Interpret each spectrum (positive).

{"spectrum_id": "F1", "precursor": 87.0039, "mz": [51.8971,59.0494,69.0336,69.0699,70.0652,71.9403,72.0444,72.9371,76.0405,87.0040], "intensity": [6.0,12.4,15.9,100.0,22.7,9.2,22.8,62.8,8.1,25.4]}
No annotation. It comes off at 7.8 min.

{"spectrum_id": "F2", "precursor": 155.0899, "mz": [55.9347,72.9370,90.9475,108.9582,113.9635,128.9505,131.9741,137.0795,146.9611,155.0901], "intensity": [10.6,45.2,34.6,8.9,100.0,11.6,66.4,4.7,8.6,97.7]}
Reads as inorganic or metal-containing ion. It comes off at 7.8 min.

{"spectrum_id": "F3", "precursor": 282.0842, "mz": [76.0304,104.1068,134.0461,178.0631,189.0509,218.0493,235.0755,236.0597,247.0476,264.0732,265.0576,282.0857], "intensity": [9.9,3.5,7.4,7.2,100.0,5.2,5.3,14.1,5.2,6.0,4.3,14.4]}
Ranked ion formulas (unconfirmed): C13H13N3NaO3+ (56% of fragment height). Low-mass fragments fit 134.0461 C5H4N5+. It comes off at 7.9 min.

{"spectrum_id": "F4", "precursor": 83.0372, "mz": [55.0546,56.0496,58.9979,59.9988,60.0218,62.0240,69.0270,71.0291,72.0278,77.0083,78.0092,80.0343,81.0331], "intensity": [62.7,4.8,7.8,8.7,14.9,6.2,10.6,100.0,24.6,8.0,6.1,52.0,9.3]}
No annotation. It comes off at 8.1 min.

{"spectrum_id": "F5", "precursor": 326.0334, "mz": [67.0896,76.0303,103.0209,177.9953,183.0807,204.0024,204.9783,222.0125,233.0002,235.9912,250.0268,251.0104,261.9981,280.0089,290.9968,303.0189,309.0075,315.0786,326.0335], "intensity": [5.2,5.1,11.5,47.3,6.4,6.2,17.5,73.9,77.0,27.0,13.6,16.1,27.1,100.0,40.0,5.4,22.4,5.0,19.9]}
Reads as metal adduct ion. It comes off at 8.1 min.

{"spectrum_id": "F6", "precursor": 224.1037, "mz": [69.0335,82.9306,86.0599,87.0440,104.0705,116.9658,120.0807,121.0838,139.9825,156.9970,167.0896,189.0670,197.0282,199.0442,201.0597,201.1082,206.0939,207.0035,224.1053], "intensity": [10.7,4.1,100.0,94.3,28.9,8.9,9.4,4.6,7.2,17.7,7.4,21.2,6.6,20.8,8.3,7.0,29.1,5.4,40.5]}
Ranked ion formulas (unconfirmed): C8H19NO4P+ (57% of fragment height). Top candidate: [M+H]+ of C8H18NO4P. Under C8H19NO4P+: peaks explained: 206.0939 C8H17NO3P+, 189.0670 C8H14O3P+, 120.0807 C8H10N+, 86.0599 C4H8NO+, 69.0335 C4H5O+. Neutral losses: H2O to 206.0939, H2O + NH3 to 189.0670. It comes off at 8.2 min.

{"spectrum_id": "F7", "precursor": 154.0862, "mz": [69.0333,71.9294,71.9401,72.9372,89.9508,90.9477,108.0808,112.9665,113.9639,126.0912,130.9669,130.9772,136.0755,148.9767,154.0868], "intensity": [3.9,4.7,13.3,3.4,3.1,3.5,4.5,14.0,6.0,100.0,5.0,7.3,3.6,4.9,16.9], "annotation": ["","","","","","","C7H10N+","","","C7H12NO+","","","","","C8H12NO2+ (precursor)"]}
Tentative composition C8H12NO2+. It comes off at 8.3 min.

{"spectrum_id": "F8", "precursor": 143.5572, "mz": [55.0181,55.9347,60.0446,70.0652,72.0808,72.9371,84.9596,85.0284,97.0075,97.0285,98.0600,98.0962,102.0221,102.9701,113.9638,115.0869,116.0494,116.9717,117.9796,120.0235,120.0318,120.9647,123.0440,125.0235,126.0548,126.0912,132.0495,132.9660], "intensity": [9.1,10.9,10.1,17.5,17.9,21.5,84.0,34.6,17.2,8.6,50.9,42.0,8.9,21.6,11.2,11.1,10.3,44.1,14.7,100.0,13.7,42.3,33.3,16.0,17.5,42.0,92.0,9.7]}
No confident match or formula. It comes off at 8.3 min.

{"spectrum_id": "F9", "precursor": 203.0921, "mz": [55.9347,72.9373,90.9475,123.9453,133.0755,143.0601,150.9680,158.0603,159.0547,160.0867,161.9532,164.9401,175.0810,179.9635,185.0708,186.0660,203.0934], "intensity": [10.1,3.5,6.4,4.0,5.2,7.3,3.1,7.4,6.6,100.0,3.8,5.3,4.4,23.6,4.6,76.5,58.8], "annotation": ["","","","","C8H9N2+","C9H7N2+","","","C9H7N2O+","C9H10N3+","","","","","","C10H8N3O+","C10H11N4O+ (precursor)"]}
Likely formula C10H10N4O ([M+H]+, ion C10H11N4O+). It comes off at 8.4 min.

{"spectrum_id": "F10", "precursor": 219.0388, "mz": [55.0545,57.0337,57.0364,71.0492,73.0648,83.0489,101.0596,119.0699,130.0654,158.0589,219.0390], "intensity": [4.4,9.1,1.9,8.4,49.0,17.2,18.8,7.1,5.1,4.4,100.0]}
Ranked ion formulas (unconfirmed): C6H13NaO5P+ (82% of fragment height). Low-mass fragments fit 83.0489 C5H7O+, 71.0492 C4H7O+, 57.0337 C3H5O+, 55.0545 C4H7+. It comes off at 8.5 min.

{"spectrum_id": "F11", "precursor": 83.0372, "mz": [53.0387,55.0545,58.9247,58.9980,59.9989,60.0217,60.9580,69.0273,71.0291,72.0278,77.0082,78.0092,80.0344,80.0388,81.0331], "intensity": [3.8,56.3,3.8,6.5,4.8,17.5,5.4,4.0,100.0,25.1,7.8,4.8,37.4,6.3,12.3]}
Not annotated. It comes off at 8.5 min.

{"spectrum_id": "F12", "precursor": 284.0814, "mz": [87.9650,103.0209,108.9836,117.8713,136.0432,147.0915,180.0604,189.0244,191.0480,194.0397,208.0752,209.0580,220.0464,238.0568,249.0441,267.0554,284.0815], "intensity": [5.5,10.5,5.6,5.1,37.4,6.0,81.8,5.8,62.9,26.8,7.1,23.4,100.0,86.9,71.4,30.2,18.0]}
Neutral losses: NH3 to 267.0554, H2O + NH3 to 249.0441. Low-mass fragments fit 147.0915 C9H11N2+. It comes off at 8.6 min.

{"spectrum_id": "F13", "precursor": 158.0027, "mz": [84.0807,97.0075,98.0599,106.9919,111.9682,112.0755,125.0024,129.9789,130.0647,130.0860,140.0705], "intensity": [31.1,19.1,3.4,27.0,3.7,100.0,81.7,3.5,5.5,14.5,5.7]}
No annotation. It comes off at 8.6 min.

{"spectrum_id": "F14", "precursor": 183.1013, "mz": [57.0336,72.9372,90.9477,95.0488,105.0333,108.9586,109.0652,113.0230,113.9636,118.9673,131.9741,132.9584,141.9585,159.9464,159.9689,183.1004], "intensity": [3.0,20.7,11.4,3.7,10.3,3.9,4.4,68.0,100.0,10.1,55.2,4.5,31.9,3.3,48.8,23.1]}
Tentative composition C10H15O3+. The call may need more than this one scan. Much of the strong signal is not assigned to this ion. It comes off at 8.7 min.

{"spectrum_id": "F15", "precursor": 166.0860, "mz": [67.0543,95.0490,115.9640,120.0805,138.0549,142.9667,166.0858], "intensity": [25.8,14.5,3.2,33.7,100.0,7.5,5.4], "annotation": ["C5H7+","C6H7O+","","C8H10N+","C7H8NO2+","","C9H12NO2+ (precursor)"]}
[M+H]+ of C9H11NO2; a weak lead is benzocaine, CCOC(=O)c1ccc(N)cc1 or something close to it. It comes off at 8.8 min.
Candidates for C9H11NO2 [M+H]+, with the chance of each: benzocaine, CCOC(=O)c1ccc(N)cc1: 32%; Ethyl 3-aminobenzoate, CCOC(=O)c1cccc(N)c1: 10%; something else: 58%

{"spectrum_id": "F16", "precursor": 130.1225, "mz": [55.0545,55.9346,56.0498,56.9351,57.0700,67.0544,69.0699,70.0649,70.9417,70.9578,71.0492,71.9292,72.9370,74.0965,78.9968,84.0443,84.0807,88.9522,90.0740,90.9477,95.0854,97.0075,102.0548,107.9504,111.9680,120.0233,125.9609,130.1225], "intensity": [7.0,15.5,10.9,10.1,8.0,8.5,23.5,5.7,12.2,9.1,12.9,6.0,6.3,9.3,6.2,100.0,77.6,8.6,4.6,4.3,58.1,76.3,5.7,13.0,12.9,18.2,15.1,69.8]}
Composition C7H16NO+; not identified further. It comes off at 8.8 min.

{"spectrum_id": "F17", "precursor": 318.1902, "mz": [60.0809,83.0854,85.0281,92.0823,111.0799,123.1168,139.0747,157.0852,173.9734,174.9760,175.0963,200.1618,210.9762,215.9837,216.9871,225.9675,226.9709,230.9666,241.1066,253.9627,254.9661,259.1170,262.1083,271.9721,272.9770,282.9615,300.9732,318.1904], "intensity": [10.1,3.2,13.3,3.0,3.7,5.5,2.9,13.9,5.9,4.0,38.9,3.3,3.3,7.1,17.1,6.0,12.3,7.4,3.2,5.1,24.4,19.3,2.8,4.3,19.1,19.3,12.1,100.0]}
A weak lead: CAR 8:1;O2, C15H27NO6, [M+H]+. It comes off at 8.9 min.

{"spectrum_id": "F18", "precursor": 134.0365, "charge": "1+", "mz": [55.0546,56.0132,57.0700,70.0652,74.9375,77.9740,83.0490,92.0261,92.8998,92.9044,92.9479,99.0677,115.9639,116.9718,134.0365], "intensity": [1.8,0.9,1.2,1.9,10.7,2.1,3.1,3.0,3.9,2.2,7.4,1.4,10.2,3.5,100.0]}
Tentative composition C6H9KN+. This ion alone may not settle the call. It comes off at 9.0 min.

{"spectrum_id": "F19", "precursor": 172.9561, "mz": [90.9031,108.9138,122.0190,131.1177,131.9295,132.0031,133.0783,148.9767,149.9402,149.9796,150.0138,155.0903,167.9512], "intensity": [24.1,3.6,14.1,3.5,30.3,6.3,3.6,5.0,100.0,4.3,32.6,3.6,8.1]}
Reads as inorganic or metal-containing ion. It comes off at 9.0 min.

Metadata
Source: Homo sapiens
This injection: material: serum; method: LC-MS/MS positive, data-dependent MS2 setting IE2
Title: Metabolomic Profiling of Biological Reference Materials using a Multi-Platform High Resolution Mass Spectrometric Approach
